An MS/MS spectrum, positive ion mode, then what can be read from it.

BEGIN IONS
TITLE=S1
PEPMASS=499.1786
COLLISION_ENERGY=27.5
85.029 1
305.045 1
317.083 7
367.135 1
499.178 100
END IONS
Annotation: Ion C21H32NaO12+, likely [M+Na]+ of C21H32O12; structure open.

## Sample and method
Source given for the study: Taxus wallichiana var. chinensis
MS platform: Q Exactive
Dataset: Reference metabolome of Taxus wallichiana var. chinensis, several tissues, redundant spectra removed
